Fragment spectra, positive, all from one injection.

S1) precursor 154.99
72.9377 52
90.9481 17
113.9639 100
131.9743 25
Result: Likely inorganic or metal-containing ion. Confidence 0.80. RT = 339 s

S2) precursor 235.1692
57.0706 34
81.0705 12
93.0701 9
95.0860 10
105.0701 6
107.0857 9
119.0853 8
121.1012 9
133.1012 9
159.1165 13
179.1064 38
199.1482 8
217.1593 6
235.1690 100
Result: Fragments with one fitting formula: 133.1012 C10H13+, 119.0853 C9H11+, 107.0857 C8H11+, 105.0701 C8H9+, 95.0860 C7H11+, 93.0701 C7H9+, 81.0705 C6H9+, 57.0706 C4H9+. No formula scored well. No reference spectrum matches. RT = 340 s

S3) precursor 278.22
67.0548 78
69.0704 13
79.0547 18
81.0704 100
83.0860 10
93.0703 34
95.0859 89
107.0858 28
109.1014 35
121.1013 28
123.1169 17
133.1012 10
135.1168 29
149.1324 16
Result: Composition C18H29O2+; not identified further. The selected precursor is its M+1 isotope peak. Confidence 0.91. RT = 340 s

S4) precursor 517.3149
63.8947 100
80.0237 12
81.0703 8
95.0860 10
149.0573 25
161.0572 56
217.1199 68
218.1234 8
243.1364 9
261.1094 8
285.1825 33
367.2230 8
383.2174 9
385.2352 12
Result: Fragments with one fitting formula: 95.0860 C7H11+, 81.0703 C6H9+. No formula scored well. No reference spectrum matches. RT = 340 s

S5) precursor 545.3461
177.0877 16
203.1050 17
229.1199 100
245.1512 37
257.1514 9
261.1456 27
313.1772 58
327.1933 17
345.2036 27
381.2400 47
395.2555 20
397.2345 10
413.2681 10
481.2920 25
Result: No formula scored well. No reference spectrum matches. RT = 341 s

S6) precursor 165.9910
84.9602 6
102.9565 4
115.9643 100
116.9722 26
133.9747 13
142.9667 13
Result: Likely inorganic or metal-containing ion. Confidence 0.80. RT = 341 s

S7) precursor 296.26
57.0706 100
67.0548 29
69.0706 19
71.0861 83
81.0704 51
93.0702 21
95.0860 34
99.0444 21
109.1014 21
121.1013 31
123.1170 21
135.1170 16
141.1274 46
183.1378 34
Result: Fragments with one fitting formula: 141.1274 C9H17O+, 135.1170 C10H15+, 123.1170 C9H15+, 109.1014 C8H13+, 99.0444 C5H7O2+, 95.0860 C7H11+, 93.0702 C7H9+, 81.0704 C6H9+, 71.0861 C5H11+, 69.0706 C5H9+, 67.0548 C5H7+, 57.0706 C4H9+. No formula scored well. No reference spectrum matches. RT = 341 s

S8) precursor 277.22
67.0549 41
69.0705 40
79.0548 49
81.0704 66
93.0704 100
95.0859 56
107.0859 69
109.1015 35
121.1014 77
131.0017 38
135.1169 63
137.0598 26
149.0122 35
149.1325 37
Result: Fragments with one fitting formula: 69.0705 C5H9+, 67.0549 C5H7+. No formula scored well. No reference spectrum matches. RT = 342 s

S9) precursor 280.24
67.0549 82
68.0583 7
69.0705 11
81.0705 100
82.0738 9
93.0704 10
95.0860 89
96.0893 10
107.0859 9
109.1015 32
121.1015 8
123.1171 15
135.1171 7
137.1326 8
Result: Fragments with one fitting formula: 137.1326 C10H17+, 135.1171 C10H15+, 123.1171 C9H15+, 109.1015 C8H13+, 107.0859 C8H11+, 95.0860 C7H11+, 93.0704 C7H9+, 81.0705 C6H9+, 69.0705 C5H9+, 67.0549 C5H7+. No formula scored well. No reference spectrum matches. RT = 343 s

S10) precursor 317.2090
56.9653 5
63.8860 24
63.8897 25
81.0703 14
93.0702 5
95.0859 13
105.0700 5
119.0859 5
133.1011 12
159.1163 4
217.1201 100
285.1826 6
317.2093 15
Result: Fragments with one fitting formula: 133.1011 C10H13+, 105.0700 C8H9+, 95.0859 C7H11+, 81.0703 C6H9+. No formula scored well. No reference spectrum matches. RT = 343 s

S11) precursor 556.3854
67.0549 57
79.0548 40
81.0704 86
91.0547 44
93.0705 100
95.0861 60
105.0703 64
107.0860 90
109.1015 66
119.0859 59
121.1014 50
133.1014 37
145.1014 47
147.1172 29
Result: Fragments with one fitting formula: 147.1172 C11H15+, 145.1014 C11H13+, 133.1014 C10H13+, 119.0859 C9H11+, 109.1015 C8H13+, 107.0860 C8H11+, 105.0703 C8H9+, 95.0861 C7H11+, 93.0705 C7H9+, 91.0547 C7H7+, 81.0704 C6H9+, 79.0548 C6H7+, 67.0549 C5H7+. No formula scored well. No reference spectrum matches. RT = 343 s

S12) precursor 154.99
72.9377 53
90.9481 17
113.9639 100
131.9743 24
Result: Likely inorganic or metal-containing ion. Confidence 0.80. RT = 344 s

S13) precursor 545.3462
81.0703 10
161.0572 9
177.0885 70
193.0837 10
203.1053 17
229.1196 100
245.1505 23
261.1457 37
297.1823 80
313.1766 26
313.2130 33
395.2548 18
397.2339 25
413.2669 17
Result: Fragments with one fitting formula: 81.0703 C6H9+. No formula scored well. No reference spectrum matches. RT = 344 s

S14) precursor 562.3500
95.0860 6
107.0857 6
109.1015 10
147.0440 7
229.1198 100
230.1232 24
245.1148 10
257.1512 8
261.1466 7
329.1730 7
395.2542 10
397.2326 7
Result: Fragments with one fitting formula: 109.1015 C8H13+, 107.0857 C8H11+, 95.0860 C7H11+. No formula scored well. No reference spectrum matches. RT = 344 s

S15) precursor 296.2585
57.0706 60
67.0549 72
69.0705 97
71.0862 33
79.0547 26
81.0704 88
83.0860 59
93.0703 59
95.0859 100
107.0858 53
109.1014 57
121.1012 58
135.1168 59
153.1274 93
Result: Fragments with one fitting formula: 153.1274 C10H17O+, 135.1168 C10H15+, 109.1014 C8H13+, 107.0858 C8H11+, 95.0859 C7H11+, 93.0703 C7H9+, 83.0860 C6H11+, 81.0704 C6H9+, 79.0547 C6H7+, 71.0862 C5H11+, 69.0705 C5H9+, 67.0549 C5H7+, 57.0706 C4H9+. No formula scored well. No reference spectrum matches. RT = 345 s

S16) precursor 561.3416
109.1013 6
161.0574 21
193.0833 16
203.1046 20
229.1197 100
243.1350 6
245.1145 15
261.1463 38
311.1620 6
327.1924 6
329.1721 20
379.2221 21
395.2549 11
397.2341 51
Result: Fragments with one fitting formula: 109.1013 C8H13+. No formula scored well. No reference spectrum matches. RT = 346 s

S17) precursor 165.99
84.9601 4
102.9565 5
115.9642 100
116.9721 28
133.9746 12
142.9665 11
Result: Likely inorganic or metal-containing ion. Confidence 0.80. RT = 346 s

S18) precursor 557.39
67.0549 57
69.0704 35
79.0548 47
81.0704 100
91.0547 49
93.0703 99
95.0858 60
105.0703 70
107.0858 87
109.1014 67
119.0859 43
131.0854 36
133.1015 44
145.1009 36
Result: Tentative composition C30H54NO8+. The selected precursor is its M+1 isotope peak. Confidence 0.69. RT = 346 s

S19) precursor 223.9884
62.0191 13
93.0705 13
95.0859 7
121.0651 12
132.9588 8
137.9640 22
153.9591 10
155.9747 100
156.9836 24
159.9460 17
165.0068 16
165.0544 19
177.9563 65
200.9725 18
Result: Likely inorganic or metal-containing ion. Confidence 0.80. RT = 347 s

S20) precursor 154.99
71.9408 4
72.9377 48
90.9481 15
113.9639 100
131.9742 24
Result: Likely inorganic or metal-containing ion. Confidence 0.80. RT = 347 s

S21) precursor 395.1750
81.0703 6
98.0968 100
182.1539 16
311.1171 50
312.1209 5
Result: Fragments with one fitting formula: 98.0968 C6H12N+, 81.0703 C6H9+. No formula scored well. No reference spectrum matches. RT = 348 s

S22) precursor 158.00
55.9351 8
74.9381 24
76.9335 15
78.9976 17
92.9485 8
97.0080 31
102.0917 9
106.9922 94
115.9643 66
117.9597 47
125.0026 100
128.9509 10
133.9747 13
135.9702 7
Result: Likely inorganic or metal-containing ion. This scan alone may not settle the call. Confidence 0.78. RT = 349 s

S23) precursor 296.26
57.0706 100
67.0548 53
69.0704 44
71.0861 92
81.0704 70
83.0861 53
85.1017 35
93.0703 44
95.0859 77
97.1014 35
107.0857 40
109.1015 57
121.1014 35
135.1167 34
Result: Fragments with one fitting formula: 135.1167 C10H15+, 109.1015 C8H13+, 107.0857 C8H11+, 97.1014 C7H13+, 95.0859 C7H11+, 93.0703 C7H9+, 85.1017 C6H13+, 83.0861 C6H11+, 81.0704 C6H9+, 71.0861 C5H11+, 69.0704 C5H9+, 67.0548 C5H7+, 57.0706 C4H9+. No formula scored well. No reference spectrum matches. RT = 349 s

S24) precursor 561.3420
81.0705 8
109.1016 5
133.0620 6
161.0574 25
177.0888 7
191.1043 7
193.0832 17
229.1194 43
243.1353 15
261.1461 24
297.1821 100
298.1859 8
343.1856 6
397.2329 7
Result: Fragments with one fitting formula: 109.1016 C8H13+, 81.0705 C6H9+. No formula scored well. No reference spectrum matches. RT = 350 s

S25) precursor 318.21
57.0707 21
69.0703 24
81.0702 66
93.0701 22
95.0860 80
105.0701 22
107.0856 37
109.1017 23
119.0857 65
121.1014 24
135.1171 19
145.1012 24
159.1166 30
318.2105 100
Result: Fragments with one fitting formula: 109.1017 C8H13+, 107.0856 C8H11+, 105.0701 C8H9+, 95.0860 C7H11+, 93.0701 C7H9+, 81.0702 C6H9+, 69.0703 C5H9+. No formula scored well. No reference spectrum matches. RT = 350 s

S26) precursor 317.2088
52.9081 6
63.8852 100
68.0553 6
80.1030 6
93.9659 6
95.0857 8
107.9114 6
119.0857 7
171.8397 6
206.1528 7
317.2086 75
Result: Fragments with one fitting formula: 119.0857 C9H11+, 95.0857 C7H11+. No formula scored well. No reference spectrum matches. RT = 350 s

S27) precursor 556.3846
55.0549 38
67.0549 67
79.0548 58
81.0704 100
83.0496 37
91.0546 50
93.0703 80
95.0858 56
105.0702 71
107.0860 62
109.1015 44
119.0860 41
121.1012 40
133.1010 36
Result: Fragments with one fitting formula: 133.1010 C10H13+, 119.0860 C9H11+, 109.1015 C8H13+, 107.0860 C8H11+, 105.0702 C8H9+, 95.0858 C7H11+, 93.0703 C7H9+, 91.0546 C7H7+, 83.0496 C5H7O+, 81.0704 C6H9+, 79.0548 C6H7+, 67.0549 C5H7+, 55.0549 C4H7+. No formula scored well. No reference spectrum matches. RT = 350 s

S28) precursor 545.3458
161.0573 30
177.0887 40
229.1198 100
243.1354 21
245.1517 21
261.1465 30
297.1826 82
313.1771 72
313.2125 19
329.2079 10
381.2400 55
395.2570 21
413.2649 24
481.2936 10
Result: No formula scored well. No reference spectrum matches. RT = 351 s

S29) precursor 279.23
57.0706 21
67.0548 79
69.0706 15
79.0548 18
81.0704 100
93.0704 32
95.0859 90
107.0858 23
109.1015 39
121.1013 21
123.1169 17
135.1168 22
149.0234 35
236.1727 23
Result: Fragments with one fitting formula: 135.1168 C10H15+, 123.1169 C9H15+, 79.0548 C6H7+, 69.0706 C5H9+, 67.0548 C5H7+. No formula scored well. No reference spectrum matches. RT = 351 s

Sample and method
Sample origin: Euphorbiaceae
Acquired on: Q-Exactive Plus
Preparation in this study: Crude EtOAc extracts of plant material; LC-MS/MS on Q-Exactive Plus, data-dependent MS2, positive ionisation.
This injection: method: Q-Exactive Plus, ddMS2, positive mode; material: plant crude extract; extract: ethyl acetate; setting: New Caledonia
Data set: New Caledonian Euphorbiaceae part2
